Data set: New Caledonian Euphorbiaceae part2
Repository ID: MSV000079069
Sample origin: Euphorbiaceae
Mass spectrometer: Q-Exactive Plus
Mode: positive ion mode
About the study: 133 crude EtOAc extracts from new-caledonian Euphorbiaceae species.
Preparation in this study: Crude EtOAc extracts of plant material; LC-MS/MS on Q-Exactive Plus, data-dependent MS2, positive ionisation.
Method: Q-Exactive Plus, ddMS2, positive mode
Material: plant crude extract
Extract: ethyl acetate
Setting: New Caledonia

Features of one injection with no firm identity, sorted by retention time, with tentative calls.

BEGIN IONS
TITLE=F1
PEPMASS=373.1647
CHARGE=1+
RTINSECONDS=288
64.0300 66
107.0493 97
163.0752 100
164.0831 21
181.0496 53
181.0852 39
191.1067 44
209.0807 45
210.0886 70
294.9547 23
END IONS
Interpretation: Fragments with one fitting formula: 107.0493 C7H7O+.

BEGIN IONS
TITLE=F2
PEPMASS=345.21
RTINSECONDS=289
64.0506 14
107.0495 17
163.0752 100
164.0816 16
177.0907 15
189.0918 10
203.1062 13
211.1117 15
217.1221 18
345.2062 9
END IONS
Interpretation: Fragments with one fitting formula: 107.0495 C7H7O+.

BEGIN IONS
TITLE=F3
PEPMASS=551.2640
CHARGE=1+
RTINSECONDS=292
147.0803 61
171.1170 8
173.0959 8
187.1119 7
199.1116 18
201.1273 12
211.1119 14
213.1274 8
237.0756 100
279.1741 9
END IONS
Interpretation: Fragments with one fitting formula: 173.0959 C12H13O+, 171.1170 C13H15+, 147.0803 C10H11O+.

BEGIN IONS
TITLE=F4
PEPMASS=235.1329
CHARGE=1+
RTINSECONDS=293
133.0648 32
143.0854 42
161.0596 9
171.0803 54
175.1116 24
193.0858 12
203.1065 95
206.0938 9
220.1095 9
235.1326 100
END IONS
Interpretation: Fragments with one fitting formula: 143.0854 C11H11+.

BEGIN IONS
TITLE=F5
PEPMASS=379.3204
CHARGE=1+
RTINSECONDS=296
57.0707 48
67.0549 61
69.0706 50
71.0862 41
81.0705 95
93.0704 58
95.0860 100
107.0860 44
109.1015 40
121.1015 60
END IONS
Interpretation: Fragments with one fitting formula: 121.1015 C9H13+, 109.1015 C8H13+, 107.0860 C8H11+, 95.0860 C7H11+, 93.0704 C7H9+, 81.0705 C6H9+.

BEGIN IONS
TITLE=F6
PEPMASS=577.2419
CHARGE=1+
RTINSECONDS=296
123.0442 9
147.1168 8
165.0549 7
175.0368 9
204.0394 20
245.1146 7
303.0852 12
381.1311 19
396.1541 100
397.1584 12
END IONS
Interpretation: Fragments with one fitting formula: 147.1168 C11H15+, 123.0442 C7H7O2+.

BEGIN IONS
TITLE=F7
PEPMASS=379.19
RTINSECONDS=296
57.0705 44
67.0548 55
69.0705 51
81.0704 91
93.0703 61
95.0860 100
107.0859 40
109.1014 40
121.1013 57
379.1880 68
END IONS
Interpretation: Fragments with one fitting formula: 121.1013 C9H13+, 109.1014 C8H13+, 107.0859 C8H11+, 95.0860 C7H11+, 93.0703 C7H9+, 81.0704 C6H9+, 67.0548 C5H7+.

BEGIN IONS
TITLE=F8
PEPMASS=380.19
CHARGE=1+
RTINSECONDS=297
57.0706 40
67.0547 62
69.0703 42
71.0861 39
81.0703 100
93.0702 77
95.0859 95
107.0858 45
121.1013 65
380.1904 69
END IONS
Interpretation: Fragments with one fitting formula: 121.1013 C9H13+, 107.0858 C8H11+, 95.0859 C7H11+, 93.0702 C7H9+, 81.0703 C6H9+, 71.0861 C5H11+, 69.0703 C5H9+, 67.0547 C5H7+.

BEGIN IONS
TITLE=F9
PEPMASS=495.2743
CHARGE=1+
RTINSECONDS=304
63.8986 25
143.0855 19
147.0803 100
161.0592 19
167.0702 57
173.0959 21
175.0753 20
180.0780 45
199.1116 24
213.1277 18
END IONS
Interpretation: Fragments with one fitting formula: 173.0959 C12H13O+, 147.0803 C10H11O+, 143.0855 C11H11+.

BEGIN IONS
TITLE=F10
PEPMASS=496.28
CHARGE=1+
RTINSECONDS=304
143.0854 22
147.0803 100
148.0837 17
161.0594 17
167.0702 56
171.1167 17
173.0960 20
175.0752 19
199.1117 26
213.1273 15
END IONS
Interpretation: Fragments with one fitting formula: 173.0960 C12H13O+, 171.1167 C13H15+, 147.0803 C10H11O+, 143.0854 C11H11+.

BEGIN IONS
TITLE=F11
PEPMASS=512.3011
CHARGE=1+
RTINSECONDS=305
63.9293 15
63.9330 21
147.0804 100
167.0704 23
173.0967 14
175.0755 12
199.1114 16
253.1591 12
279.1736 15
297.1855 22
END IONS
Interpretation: No confident match or formula.

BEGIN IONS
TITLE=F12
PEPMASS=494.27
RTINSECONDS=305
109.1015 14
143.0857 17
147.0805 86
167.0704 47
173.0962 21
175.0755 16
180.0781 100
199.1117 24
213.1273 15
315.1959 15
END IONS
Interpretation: Fragments with one fitting formula: 143.0857 C11H11+, 109.1015 C8H13+.

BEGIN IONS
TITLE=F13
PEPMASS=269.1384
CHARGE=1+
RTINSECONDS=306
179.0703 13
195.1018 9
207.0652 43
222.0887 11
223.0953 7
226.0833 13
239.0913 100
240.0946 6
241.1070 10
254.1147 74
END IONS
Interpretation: Not annotated.

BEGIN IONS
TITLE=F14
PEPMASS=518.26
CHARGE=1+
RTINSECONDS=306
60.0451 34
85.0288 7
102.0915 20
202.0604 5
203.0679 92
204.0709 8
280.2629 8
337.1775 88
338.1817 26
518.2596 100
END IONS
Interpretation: Fragments with one fitting formula: 102.0915 C5H12NO+, 85.0288 C4H5O2+.

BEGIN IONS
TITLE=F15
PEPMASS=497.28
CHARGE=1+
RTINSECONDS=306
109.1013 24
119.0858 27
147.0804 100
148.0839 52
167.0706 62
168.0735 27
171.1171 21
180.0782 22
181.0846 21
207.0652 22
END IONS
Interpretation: Fragments with one fitting formula: 171.1171 C13H15+, 167.0706 C9H11O3+, 147.0804 C10H11O+, 119.0858 C9H11+, 109.1013 C8H13+.

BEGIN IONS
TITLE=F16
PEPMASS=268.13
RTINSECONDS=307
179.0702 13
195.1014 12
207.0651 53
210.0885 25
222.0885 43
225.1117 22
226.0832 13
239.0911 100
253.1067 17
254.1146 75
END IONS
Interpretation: Unassigned.

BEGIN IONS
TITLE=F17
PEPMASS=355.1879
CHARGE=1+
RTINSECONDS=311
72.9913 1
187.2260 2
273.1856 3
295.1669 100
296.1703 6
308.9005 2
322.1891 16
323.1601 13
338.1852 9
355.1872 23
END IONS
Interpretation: No confident match or formula.

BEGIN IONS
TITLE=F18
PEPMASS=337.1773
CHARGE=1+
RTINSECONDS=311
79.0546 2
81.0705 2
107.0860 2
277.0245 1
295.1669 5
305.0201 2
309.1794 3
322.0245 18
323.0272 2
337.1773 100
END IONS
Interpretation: Fragments with one fitting formula: 107.0860 C8H11+, 79.0546 C6H7+.

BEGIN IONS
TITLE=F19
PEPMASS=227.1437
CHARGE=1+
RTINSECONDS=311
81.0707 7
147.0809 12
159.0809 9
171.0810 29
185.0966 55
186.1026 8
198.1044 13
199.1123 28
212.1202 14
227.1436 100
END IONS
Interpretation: Unknown.

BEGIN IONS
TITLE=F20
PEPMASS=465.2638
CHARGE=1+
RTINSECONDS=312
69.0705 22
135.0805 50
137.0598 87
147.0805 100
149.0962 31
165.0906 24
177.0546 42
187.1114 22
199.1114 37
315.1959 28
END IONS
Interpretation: Fragments with one fitting formula: 149.0962 C10H13O+, 135.0805 C9H11O+.

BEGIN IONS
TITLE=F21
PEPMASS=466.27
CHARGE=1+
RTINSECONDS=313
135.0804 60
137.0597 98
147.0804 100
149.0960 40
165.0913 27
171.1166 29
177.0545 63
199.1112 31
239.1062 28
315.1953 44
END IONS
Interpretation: Fragments with one fitting formula: 165.0913 C10H13O2+, 149.0960 C10H13O+, 147.0804 C10H11O+, 135.0804 C9H11O+.

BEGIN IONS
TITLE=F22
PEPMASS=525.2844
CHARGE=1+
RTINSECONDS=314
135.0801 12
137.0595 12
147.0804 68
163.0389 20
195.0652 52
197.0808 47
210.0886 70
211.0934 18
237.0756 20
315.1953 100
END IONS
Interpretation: Fragments with one fitting formula: 147.0804 C10H11O+.

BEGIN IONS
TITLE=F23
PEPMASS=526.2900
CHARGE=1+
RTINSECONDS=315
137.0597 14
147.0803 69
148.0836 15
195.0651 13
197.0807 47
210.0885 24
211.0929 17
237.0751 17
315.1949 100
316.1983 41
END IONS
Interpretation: Fragments with one fitting formula: 147.0803 C10H11O+.

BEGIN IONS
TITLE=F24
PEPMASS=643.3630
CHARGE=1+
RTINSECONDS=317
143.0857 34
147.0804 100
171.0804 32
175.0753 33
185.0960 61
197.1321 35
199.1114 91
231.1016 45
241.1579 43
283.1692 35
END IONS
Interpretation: Fragments with one fitting formula: 171.0804 C12H11O+, 147.0804 C10H11O+, 143.0857 C11H11+.

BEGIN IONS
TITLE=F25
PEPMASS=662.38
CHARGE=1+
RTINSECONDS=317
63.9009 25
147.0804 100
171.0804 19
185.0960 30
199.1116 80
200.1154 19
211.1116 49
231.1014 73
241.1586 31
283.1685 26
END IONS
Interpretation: Fragments with one fitting formula: 147.0804 C10H11O+.

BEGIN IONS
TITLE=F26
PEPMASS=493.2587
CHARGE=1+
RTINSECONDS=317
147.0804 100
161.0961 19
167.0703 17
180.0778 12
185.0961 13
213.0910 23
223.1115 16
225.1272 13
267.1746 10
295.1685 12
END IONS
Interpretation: Fragments with one fitting formula: 147.0804 C10H11O+.

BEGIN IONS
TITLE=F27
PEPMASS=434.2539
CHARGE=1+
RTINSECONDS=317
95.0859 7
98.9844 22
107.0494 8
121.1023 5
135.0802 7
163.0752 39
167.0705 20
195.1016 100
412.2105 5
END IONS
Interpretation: Fragments with one fitting formula: 135.0802 C9H11O+, 107.0494 C7H7O+, 95.0859 C7H11+.

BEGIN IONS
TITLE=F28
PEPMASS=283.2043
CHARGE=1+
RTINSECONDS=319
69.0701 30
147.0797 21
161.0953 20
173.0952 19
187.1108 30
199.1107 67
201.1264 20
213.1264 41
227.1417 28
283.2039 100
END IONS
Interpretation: Fragments with one fitting formula: 69.0701 C5H9+.

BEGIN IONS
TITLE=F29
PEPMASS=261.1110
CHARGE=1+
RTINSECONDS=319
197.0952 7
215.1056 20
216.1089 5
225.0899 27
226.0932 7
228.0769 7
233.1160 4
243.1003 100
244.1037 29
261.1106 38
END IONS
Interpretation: No confident match or formula.

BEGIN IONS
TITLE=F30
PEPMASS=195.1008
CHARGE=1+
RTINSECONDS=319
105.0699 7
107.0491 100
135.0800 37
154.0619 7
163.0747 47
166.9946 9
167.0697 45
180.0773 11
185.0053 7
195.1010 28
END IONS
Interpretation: Fragments with one fitting formula: 107.0491 C7H7O+, 105.0699 C8H9+.
